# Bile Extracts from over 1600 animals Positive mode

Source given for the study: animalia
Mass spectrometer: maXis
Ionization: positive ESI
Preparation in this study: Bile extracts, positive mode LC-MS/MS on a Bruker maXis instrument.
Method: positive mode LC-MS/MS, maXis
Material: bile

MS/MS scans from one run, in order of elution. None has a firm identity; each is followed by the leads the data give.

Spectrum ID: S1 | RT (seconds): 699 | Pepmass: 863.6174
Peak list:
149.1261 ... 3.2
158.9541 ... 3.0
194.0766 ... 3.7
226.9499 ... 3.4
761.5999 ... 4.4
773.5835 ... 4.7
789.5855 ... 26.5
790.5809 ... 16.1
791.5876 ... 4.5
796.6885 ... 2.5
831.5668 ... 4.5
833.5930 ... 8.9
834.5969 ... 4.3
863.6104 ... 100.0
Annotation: Fragments with one fitting formula: 149.1261 C6H17N2O2+.

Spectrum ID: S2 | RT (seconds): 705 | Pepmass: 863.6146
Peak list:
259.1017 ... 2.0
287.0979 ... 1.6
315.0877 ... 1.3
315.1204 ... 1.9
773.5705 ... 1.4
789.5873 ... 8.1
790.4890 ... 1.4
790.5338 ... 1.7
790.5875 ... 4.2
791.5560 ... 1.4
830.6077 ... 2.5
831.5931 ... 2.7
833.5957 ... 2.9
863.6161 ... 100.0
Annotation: Neutral losses: CH2O to 833.5957.

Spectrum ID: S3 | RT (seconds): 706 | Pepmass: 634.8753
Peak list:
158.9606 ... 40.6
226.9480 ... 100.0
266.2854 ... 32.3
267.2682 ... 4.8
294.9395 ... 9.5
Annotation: Likely inorganic or metal-containing ion.

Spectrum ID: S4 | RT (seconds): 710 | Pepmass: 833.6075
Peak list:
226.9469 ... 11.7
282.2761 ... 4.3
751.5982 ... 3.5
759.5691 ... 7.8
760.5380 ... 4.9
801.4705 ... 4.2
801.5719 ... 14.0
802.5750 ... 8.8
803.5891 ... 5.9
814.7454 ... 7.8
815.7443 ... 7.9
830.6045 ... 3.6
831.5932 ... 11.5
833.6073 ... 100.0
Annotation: Neutral losses: CH2O to 803.5891, CH4O to 801.5719.

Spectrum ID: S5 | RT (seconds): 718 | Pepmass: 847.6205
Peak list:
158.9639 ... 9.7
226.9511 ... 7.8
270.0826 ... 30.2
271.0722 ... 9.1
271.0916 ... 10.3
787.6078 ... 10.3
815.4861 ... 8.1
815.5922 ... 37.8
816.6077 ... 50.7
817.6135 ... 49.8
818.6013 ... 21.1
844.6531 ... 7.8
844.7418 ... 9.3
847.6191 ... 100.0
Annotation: Neutral losses: CH4O to 815.5922.

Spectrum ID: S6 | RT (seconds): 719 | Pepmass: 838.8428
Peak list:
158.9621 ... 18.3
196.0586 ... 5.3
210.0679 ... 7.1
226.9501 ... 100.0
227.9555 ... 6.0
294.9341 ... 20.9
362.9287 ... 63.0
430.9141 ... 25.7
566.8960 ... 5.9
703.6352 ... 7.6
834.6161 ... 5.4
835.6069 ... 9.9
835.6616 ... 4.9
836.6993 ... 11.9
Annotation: Likely salt cluster ion: C12H8O20F6Na11+.

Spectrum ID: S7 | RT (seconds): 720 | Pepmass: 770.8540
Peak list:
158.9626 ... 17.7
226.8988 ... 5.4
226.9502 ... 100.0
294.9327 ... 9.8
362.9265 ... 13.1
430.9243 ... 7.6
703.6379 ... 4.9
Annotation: Likely salt cluster ion: C11H7O18F6Na10+.

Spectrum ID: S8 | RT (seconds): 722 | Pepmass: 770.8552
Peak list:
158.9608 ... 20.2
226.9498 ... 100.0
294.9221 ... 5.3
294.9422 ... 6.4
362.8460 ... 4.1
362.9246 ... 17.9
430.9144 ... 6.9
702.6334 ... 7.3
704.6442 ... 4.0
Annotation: Likely salt cluster ion: C11H7O18F6Na10+. This scan alone may not settle the call.

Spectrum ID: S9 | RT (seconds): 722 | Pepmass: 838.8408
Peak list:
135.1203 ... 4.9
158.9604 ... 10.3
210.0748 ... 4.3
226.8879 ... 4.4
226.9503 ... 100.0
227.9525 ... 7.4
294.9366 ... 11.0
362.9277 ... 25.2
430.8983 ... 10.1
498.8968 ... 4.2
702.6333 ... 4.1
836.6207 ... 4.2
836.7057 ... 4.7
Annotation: Likely salt cluster ion: C12H8O20F6Na11+. This scan alone may not settle the call.

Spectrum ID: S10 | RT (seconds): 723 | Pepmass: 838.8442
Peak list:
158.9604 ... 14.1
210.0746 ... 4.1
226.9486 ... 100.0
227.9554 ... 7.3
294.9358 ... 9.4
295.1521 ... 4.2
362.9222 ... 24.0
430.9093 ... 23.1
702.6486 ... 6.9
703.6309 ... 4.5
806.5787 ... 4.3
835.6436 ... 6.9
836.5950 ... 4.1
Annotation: Likely salt cluster ion: C12H8O20F6Na11+.

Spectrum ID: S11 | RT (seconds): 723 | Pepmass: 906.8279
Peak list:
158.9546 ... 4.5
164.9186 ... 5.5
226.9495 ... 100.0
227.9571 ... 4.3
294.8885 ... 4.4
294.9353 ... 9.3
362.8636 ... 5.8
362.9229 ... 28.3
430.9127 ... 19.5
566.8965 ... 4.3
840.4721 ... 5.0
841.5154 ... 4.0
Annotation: Likely salt cluster ion: C13H13O26Na14+.

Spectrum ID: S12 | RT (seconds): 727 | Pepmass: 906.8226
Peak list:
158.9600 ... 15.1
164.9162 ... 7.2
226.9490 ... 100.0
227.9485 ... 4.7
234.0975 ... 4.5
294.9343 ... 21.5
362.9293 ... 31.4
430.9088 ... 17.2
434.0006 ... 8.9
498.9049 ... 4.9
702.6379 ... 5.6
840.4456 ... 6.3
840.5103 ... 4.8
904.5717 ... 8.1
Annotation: Likely salt cluster ion: C13H13O26Na14+.

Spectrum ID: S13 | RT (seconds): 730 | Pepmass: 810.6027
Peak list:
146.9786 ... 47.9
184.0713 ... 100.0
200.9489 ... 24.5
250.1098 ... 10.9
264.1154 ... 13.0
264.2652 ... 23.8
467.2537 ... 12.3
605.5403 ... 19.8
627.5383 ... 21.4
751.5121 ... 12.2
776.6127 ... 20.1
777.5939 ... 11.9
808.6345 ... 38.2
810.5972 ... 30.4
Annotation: C46H85NO8P+; most likely C46H84NO8P as [M+H]+. No structure assigned.
